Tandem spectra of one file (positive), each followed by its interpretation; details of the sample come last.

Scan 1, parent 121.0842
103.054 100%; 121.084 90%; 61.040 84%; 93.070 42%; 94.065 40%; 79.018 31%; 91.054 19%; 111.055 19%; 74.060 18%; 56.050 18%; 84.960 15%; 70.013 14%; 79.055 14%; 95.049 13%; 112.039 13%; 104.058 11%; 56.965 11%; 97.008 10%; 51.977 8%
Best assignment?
Ion formula C8H10N+; adduct and structure open. The selected precursor is its M+1 isotope peak. Eluted at 0.5 min.

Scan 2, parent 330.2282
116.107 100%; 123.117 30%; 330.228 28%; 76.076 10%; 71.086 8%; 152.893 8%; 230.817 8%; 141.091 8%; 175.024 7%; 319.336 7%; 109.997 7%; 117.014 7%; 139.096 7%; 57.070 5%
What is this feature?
Best ion formula, uncertain: C17H32NO5+. Eluted at 1.3 min.
Peaks: 330.228 C17H32NO5+ precursor; 141.091 C8H13O2+; 123.117 C9H15+; 116.107 C6H14NO+; 76.076 C3H10NO+; 71.086 C5H11+; 57.070 C4H9+

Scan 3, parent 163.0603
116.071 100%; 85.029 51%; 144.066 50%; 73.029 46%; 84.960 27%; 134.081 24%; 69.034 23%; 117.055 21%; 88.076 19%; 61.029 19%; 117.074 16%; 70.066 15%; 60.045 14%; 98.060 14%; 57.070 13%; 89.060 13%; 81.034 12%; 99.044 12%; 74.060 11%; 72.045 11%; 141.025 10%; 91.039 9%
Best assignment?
Precursor loses CH2O2 to 117.055, CH2O2 + H2O to 99.044, C2H2O3 to 89.060. Small ions: 117.055 C5H9O3+, 99.044 C5H7O2+, 98.060 C5H8NO+, 91.039 C3H7O3+, 89.060 C4H9O2+, 85.029 C4H5O2+, 73.029 C3H5O2+, 72.045 C3H6NO+, 70.066 C4H8N+, 69.034 C4H5O+, 60.045 C2H6NO+, 57.070 C4H9+. No confident formula. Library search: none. Eluted at 2.4 min.

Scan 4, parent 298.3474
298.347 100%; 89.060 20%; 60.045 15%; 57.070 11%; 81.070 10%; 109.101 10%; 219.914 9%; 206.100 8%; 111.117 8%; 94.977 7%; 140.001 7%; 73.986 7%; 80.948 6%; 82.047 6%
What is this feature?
Ion formula C20H44N+; adduct and structure open. A better scan would help confirm this. Eluted at 5.2 min.

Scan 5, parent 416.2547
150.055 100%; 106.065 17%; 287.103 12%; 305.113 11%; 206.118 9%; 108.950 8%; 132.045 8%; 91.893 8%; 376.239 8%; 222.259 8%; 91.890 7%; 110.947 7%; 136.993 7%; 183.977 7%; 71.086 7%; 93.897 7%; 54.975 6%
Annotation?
Small ions: 106.065 C7H8N+, 71.086 C5H11+. Tentative formulas, best first: C23H34N3O4+ (score 0.20, explains 46%). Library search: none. Eluted at 5.7 min.

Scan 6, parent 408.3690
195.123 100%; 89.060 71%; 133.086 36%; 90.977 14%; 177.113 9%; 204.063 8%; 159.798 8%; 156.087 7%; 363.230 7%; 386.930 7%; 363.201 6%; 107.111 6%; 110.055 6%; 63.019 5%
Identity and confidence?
Ion C22H50NO5+, likely [M+NH4]+ of C22H46O5; structure open. Eluted at 5.8 min.
Peaks: 195.123 C8H19O5+
Structure candidates for C22H46O5 [M+NH4]+, most likely first: 2-[2-[2-(2-tetradecoxyethoxy)ethoxy]ethoxy]ethanol, CCCCCCCCCCCCCCOCCOCCOCCOCCO 0.30; CCCCCCCCCCCCC(C)OCCOCCOCCOCCO (in silico) 0.03; other 0.67

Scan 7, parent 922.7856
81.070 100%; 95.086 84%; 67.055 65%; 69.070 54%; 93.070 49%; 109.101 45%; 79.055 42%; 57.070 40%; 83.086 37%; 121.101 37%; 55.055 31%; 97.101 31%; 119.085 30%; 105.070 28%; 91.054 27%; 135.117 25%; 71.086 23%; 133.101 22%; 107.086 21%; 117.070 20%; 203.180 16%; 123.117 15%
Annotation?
Best ion formula, uncertain: C59H104NO6+. Eluted at 8.0 min.
Peaks: 203.180 C15H23+; 135.117 C10H15+; 133.101 C10H13+; 123.117 C9H15+; 121.101 C9H13+; 119.085 C9H11+; 117.070 C9H9+; 109.101 C8H13+; 107.086 C8H11+; 105.070 C8H9+; 97.101 C7H13+; 95.086 C7H11+; 93.070 C7H9+; 91.054 C7H7+; 83.086 C6H11+; 81.070 C6H9+; 79.055 C6H7+; 71.086 C5H11+; 69.070 C5H9+; 67.055 C5H7+; 57.070 C4H9+; 55.055 C4H7+

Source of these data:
Organism: Homo sapiens
Instrument: Q Exactive
Study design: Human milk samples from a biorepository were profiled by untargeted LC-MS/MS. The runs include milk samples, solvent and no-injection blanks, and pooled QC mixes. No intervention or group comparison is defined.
Material: human milk
MassIVE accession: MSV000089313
